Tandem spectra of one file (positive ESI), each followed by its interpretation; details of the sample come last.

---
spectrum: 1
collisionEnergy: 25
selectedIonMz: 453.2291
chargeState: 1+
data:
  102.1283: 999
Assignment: Small ions: 102.1283 C6H16N+. RT = 1207 s

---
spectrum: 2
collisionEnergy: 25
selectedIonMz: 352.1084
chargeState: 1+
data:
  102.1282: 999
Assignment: Small ions: 102.1282 C6H16N+. Ranked ion formulas (unconfirmed): C9H22NO13+ 0.60. RT = 1204 s

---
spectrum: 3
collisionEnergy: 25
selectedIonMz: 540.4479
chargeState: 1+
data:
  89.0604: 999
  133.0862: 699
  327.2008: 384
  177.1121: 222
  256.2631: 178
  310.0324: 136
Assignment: Tentatively CCCCCCCCCCCCCCOCCOCCOCCOCCOCCOCCOCCO or a related isomer (C28H58O8, [M+NH4]+). Likely class: Organooxygen compounds. RT = 1205 s.
Candidates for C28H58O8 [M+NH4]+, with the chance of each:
- CCCCCCCCCCCCCCOCCOCCOCCOCCOCCOCCOCCO 60%
- not listed 40%

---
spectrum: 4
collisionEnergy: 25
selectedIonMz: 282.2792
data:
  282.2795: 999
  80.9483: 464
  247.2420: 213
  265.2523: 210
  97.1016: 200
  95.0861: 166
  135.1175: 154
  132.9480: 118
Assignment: The ion is C18H36NO+. May be an in-source fragment. RT = 1201 s

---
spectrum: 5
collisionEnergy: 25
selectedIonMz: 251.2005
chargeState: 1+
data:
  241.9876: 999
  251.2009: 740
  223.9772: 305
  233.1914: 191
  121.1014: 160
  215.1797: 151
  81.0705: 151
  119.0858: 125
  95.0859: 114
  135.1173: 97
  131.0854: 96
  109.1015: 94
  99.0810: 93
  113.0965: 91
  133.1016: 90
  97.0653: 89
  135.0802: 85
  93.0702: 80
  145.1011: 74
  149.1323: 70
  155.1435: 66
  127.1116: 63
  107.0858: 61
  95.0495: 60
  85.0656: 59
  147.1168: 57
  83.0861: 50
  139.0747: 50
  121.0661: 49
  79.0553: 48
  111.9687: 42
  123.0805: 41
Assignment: The ion is C16H27O2+. RT = 1204 s

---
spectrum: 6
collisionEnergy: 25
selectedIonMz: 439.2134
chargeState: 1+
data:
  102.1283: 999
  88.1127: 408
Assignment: Small ions: 102.1283 C6H16N+, 88.1127 C5H14N+. Ranked ion formulas (unconfirmed): C27H27N4O2+ 0.17. RT = 1205 s

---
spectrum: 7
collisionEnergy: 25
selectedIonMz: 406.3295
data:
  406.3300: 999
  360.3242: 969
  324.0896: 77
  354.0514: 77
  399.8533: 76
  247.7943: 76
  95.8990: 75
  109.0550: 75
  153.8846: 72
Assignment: Tentative composition C23H45NNaO3+. RT = 1207 s.
Fragment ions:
- 360.3242 C22H43NNaO+
- 406.3300 C23H45NNaO3+ precursor
Candidates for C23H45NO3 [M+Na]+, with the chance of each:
- Serinolamide A, CCCCCCCCCCCCCC=CCCC(=O)N(C)C(CO)COC 17%
- not listed 83%

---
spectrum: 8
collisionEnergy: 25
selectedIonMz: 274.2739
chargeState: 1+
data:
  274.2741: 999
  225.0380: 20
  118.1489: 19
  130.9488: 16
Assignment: Tentative composition C16H36NO2+. RT = 1203 s

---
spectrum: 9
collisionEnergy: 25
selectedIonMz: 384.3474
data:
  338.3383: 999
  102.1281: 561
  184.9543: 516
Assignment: Tentative composition C23H46NO3+. The spectrum may be mixed. RT = 1200 s

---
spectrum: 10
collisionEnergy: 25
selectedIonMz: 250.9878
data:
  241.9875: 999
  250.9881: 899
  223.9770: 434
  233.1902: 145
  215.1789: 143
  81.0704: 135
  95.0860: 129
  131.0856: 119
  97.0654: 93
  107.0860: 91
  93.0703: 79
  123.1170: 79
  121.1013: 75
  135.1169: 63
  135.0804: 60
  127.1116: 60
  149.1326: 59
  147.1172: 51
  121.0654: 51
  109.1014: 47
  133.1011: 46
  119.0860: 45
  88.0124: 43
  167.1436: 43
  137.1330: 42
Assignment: Neutral losses: HCN to 223.9770. The spectrum may be mixed. RT = 1200 s

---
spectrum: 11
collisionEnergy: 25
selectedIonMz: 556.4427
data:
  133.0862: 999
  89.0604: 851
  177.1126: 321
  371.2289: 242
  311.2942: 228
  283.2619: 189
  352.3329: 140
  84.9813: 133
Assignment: Likely Octaethylene glycol monododecyl ether, CCCCCCCCCCCCOCCOCCOCCOCCOCCOCCOCCOCCO or a close isomer (C28H58O9, [M+NH4]+). Likely class: Organooxygen compounds. RT = 1206 s.
Fragment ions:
- 89.0604 C4H9O2+
- 133.0862 C6H13O3+
- 177.1126 C8H17O4+
- 371.2289 C16H35O9+
Candidates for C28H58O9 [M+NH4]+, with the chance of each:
- Octaethylene glycol monododecyl ether, CCCCCCCCCCCCOCCOCCOCCOCCOCCOCCOCCOCCO 73%
- not listed 27%

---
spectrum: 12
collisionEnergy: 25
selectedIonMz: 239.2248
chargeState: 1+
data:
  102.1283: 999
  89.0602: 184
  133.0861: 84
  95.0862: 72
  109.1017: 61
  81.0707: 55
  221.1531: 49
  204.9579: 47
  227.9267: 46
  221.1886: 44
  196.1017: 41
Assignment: Small ions: 102.1283 C6H16N+. RT = 1205 s

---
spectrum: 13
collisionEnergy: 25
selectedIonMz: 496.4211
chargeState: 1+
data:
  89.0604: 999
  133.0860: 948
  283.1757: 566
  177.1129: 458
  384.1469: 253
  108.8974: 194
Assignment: Ion C26H58NO7+, likely [M+NH4]+ of C26H54O7; structure open. Likely class: Organooxygen compounds. RT = 1201 s.
Fragment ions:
- 283.1757 C12H27O7+
Candidates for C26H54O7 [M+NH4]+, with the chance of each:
- 3,6,9,12,15,18-Hexaoxadotriacontan-1-ol, CCCCCCCCCCCCCCOCCOCCOCCOCCOCCOCCO 30%
- CCCCCCCCCCCCC(C)OCCOCCOCCOCCOCCOCCO (in silico) 7%
- not listed 63%

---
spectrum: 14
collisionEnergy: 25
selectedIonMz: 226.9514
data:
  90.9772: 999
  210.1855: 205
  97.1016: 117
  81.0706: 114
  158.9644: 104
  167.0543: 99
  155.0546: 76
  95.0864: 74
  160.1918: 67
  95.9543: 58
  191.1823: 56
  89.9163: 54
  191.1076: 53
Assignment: Reads as salt cluster ion (C3HO4F3Na3+). The spectrum may be mixed. RT = 1205 s

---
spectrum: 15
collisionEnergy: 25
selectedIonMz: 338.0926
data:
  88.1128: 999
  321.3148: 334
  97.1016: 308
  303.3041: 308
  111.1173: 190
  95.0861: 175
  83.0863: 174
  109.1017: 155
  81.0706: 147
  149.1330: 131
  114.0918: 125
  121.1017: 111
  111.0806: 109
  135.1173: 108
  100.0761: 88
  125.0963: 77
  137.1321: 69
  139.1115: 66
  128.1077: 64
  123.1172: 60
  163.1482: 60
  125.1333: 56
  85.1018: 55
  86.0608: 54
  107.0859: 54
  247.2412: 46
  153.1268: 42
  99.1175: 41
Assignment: Small ions: 135.1173 C10H15+, 128.1077 C7H14NO+, 125.1333 C9H17+, 125.0963 C8H13O+, 123.1172 C9H15+, 121.1017 C9H13+, 114.0918 C6H12NO+, 111.1173 C8H15+, 111.0806 C7H11O+, 109.1017 C8H13+, 107.0859 C8H11+, 100.0761 C5H10NO+, 97.1016 C7H13+, 95.0861 C7H11+, 88.1128 C5H14N+, 86.0608 C4H8NO+, 85.1018 C6H13+, 83.0863 C6H11+, 81.0706 C6H9+. The spectrum may be mixed. RT = 1203 s

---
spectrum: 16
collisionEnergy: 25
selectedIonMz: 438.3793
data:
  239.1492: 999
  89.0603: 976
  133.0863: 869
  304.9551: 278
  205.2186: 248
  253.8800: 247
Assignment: Ion C23H52NO6+, likely [M+NH4]+ of C23H48O6; structure open. Likely class: Organooxygen compounds. RT = 1202 s.
Fragment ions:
- 239.1492 C10H23O6+
Candidates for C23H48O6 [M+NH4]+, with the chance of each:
- 2-[2-[2-[2-(2-tridecoxyethoxy)ethoxy]ethoxy]ethoxy]ethanol, CCCCCCCCCCCCCOCCOCCOCCOCCOCCO 13%
- CCCCCCCCCCCC(C)OCCOCCOCCOCCOCCO (in silico) 8%
- CCCCCCCC(CCCCC)OCCOCCOCCOCCOCCO 3%
- not listed 76%

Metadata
Organism: Homo sapiens
Mass spectrometer: Thermo Q Exactive Orbitrap
This injection: a blank or control run
Material: renal cancer cells
Method: positive ion mode
Medium: DMEM with 10% fetal bovine serum
Genotype: control shRNA (shNC)
Strain: RCC4
Extract: methanol-chloroform lipid extraction
Dataset: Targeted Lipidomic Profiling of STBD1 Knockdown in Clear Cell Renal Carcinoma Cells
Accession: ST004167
